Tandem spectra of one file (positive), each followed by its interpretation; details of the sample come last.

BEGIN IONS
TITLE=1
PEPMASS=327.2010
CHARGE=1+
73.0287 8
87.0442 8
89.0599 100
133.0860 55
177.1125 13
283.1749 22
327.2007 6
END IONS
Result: [M+H]+ of C14H30O8; best candidate, uncertain: heptaethylene glycol, OCCOCCOCCOCCOCCOCCOCCO. (p = 0.59). Retention time: 0.0 min.
Fragment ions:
  327.2007 C14H31O8+ (precursor)
  283.1749 C12H27O7+ (C2H4O lost)
  177.1125 C8H17O4+
  133.0860 C6H13O3+
  89.0599 C4H9O2+
  87.0442 C4H7O2+
  73.0287 C3H5O2+
Chance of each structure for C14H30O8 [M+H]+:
  heptaethylene glycol, OCCOCCOCCOCCOCCOCCOCCO: 0.59
  other: 0.41

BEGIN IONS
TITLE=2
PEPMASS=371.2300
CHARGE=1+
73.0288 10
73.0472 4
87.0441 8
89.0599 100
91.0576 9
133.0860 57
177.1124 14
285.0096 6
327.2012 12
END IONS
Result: [M+H]+ of C16H34O9; best candidate, uncertain: Octaethylene glycol, OCCOCCOCCOCCOCCOCCOCCOCCO. (p = 0.65). Retention time: 0.1 min.
Fragment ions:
  327.2012 C14H31O8+ (C2H4O lost)
  177.1124 C8H17O4+
  133.0860 C6H13O3+
  89.0599 C4H9O2+
  87.0441 C4H7O2+
  73.0288 C3H5O2+
Chance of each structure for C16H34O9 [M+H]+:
  Octaethylene glycol, OCCOCCOCCOCCOCCOCCOCCOCCO: 0.65
  other: 0.35

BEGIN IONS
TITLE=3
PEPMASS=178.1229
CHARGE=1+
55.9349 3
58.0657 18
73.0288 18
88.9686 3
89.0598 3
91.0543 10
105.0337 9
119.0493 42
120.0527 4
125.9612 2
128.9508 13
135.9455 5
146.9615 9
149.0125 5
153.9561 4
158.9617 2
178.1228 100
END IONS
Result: [M]+ of C11H16NO; a weak lead is trimethyl(phenacyl)azanium, C[N+](C)(C)CC(=O)c1ccccc1 or something close to it. (p = 0.52). Retention time: 0.1 min.
Fragment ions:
  178.1228 C11H16NO+ (precursor)
  119.0493 C8H7O+ (C3H9N lost)
  105.0337 C7H5O+ (C4H11N lost)
  91.0543 C7H7+ (C4H9NO lost)
  58.0657 C3H8N+
Chance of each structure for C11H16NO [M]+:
  trimethyl(phenacyl)azanium, C[N+](C)(C)CC(=O)c1ccccc1: 0.20
  other: 0.80

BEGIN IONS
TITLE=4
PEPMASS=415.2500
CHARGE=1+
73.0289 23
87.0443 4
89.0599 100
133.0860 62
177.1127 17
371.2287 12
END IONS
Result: Low-mass fragments fit 89.0599 C4H9O2+, 73.0289 C3H5O2+. Possible markers: 89.0599 (polyethylene glycol unit). Tentative formulas, best first: C25H35O5+ (83% of fragment height); C22H39O5S+ (83% of fragment height). Retention time: 0.2 min.

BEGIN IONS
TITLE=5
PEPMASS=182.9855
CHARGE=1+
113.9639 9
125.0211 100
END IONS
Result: Likely iron adduct ion: FeC5H7N2O2+. A better scan would help confirm this. (p = 0.87). Retention time: 0.2 min.

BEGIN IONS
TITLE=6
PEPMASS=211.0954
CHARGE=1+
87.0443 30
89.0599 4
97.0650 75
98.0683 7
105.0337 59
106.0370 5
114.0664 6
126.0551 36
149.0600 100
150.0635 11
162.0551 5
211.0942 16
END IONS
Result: Best ion formula, uncertain: C11H15O4+. A better scan would help confirm this. (p = 0.79). Retention time: 0.4 min.
Fragment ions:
  149.0600 C9H9O2+ (C2H6O2 lost)
  105.0337 C7H5O+
  97.0650 C6H9O+
  89.0599 C4H9O2+
  87.0443 C4H7O2+
Chance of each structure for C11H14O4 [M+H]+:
  2-(2-Hydroxyethoxy)ethyl benzoate, O=C(OCCOCCO)c1ccccc1: 0.27
  other: 0.73

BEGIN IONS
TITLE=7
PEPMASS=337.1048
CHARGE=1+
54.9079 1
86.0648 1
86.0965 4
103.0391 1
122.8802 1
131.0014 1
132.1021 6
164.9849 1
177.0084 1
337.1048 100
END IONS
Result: Low-mass fragments fit 103.0391 C4H7O3+, 86.0965 C5H12N+. Possible markers: 86.0965 (leucine or isoleucine immonium). Retention time: 0.5 min.

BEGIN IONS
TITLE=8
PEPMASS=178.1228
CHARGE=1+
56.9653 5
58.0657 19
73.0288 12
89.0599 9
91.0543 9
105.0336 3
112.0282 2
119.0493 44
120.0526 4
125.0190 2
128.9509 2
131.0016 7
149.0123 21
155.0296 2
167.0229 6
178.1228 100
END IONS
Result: [M]+ of C11H16NO; a weak lead is trimethyl(phenacyl)azanium, C[N+](C)(C)CC(=O)c1ccccc1 or something close to it. (p = 0.51). Retention time: 0.6 min.
Fragment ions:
  178.1228 C11H16NO+ (precursor)
  119.0493 C8H7O+ (C3H9N lost)
  105.0336 C7H5O+ (C4H11N lost)
  91.0543 C7H7+ (C4H9NO lost)
  58.0657 C3H8N+
Chance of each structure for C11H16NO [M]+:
  trimethyl(phenacyl)azanium, C[N+](C)(C)CC(=O)c1ccccc1: 0.50
  other: 0.50

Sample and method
Organism: Homo sapiens
Instrument: Q Exactive
Method: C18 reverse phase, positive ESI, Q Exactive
Material: feces
Extract: ethanol-water (9:1)
